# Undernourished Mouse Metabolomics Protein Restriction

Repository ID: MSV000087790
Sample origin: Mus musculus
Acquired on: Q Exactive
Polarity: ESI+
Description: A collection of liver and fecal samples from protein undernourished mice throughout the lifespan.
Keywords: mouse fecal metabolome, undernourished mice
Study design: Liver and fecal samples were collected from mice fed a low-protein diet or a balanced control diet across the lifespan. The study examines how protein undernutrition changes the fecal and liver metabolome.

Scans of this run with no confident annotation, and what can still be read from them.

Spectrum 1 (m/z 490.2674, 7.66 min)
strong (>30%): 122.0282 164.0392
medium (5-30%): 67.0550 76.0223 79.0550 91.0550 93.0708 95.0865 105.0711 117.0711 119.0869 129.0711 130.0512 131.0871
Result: Fragments with one fitting formula: 95.0865 C7H11+, 93.0708 C7H9+, 79.0550 C6H7+, 67.0550 C5H7+. Tentative formulas, best first: C24H44NO5S2+ (100% of fragment height). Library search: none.

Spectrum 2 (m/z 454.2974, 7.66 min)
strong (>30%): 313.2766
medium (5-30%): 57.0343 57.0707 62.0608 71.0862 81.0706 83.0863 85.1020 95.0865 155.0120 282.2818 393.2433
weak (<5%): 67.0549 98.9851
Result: Probably LPE 16:0, C21H44NO7P, as [M+H]+. This scan alone may not settle the call. Estimated probability 0.88.
Peak assignments: 393.2433: C19H38O6P+ (loss of C2H7NO); 313.2766: C19H37O3+; 282.2818: C18H36NO+; 98.9851: H4O4P+; 95.0865: C7H11+; 85.1020: C6H13+; 83.0863: C6H11+; 81.0706: C6H9+; 71.0862: C5H11+; 67.0549: C5H7+; 62.0608: C2H8NO+; 57.0707: C4H9+; 57.0343: C3H5O+

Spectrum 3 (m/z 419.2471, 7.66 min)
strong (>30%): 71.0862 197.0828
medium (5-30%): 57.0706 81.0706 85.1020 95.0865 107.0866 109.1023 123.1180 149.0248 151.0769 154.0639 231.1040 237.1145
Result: Ion C24H35O6+, likely [M+H]+ of C24H34O6; structure open. This scan alone may not settle the call. Estimated probability 0.80.
Peak assignments: 237.1145: C13H17O4+; 231.1040: C14H15O3+; 197.0828: C10H13O4+; 151.0769: C9H11O2+; 149.0248: C8H5O3+; 123.1180: C9H15+; 109.1023: C8H13+; 107.0866: C8H11+; 95.0865: C7H11+; 85.1020: C6H13+; 81.0706: C6H9+; 71.0862: C5H11+; 57.0706: C4H9+
Possible structures for C24H34O6 [M+H]+ (probability): COC1=C(OC)C(=O)C(CC=C(C)CCC=C(C)CCCC(C)C(=O)O)=C(C)C1=O (in silico) (10%); something else (90%)

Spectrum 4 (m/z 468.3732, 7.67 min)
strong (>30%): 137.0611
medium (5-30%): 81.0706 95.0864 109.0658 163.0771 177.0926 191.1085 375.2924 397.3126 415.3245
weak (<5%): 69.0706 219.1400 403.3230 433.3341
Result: Ion C27H50NO5+, likely [M+NH4]+ of C27H46O5; structure open. This scan alone may not settle the call. Estimated probability 0.79.
Peak assignments: 415.3245: C27H43O3+ (loss of 2 H2O + NH3); 397.3126: C27H41O2+ (loss of H9NO3); 375.2924: C24H39O3+ (loss of C3H11NO2); 191.1085: C12H15O2+; 177.0926: C11H13O2+; 163.0771: C10H11O2+; 137.0611: C8H9O2+; 109.0658: C7H9O+; 95.0864: C7H11+; 81.0706: C6H9+

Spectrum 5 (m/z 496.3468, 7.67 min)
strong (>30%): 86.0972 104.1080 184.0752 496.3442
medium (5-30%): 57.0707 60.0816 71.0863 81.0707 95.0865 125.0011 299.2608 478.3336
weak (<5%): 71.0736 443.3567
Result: The ion is C24H51NO7P+. This scan alone may not settle the call. Estimated probability 0.97.
Peak assignments: 496.3442: C24H51NO7P+ precursor; 478.3336: C24H49NO6P+ (loss of H2O); 125.0011: C2H6O4P+; 104.1080: C5H14NO+; 95.0865: C7H11+; 86.0972: C5H12N+; 81.0707: C6H9+; 71.0863: C5H11+; 60.0816: C3H10N+; 57.0707: C4H9+

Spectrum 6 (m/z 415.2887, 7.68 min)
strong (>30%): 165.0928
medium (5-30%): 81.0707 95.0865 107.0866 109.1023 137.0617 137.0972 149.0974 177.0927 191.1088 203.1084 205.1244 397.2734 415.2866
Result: Tentative composition C26H39O4+. This scan alone may not settle the call. Estimated probability 0.89.
Peak assignments: 415.2866: C26H39O4+ precursor; 397.2734: C26H37O3+ (loss of H2O); 205.1244: C13H17O2+; 203.1084: C13H15O2+; 191.1088: C12H15O2+; 177.0927: C11H13O2+; 165.0928: C10H13O2+; 149.0974: C10H13O+; 137.0972: C9H13O+; 137.0617: C8H9O2+; 109.1023: C8H13+; 107.0866: C8H11+; 95.0865: C7H11+; 81.0707: C6H9+
Possible structures for C26H38O4 [M+H]+ (probability): 11'-Carboxy-alpha-tocotrienol, CC(=CCCC1(C)CCc2c(C)c(O)c(C)c(C)c2O1)CCC=C(C)CCC(=O)O (33%); something else (67%)

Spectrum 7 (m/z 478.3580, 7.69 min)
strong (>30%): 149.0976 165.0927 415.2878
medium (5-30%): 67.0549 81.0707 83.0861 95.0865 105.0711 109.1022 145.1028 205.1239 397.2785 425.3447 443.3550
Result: Tentative composition C29H49O5+. The selected precursor is its M+1 isotope peak. Estimated probability 0.53.

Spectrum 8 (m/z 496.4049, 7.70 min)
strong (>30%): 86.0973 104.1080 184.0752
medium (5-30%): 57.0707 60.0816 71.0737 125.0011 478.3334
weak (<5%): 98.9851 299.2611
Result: Fragments with one fitting formula: 104.1080 C5H14NO+, 86.0973 C5H12N+, 60.0816 C3H10N+, 57.0707 C4H9+. No formula scored well. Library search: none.
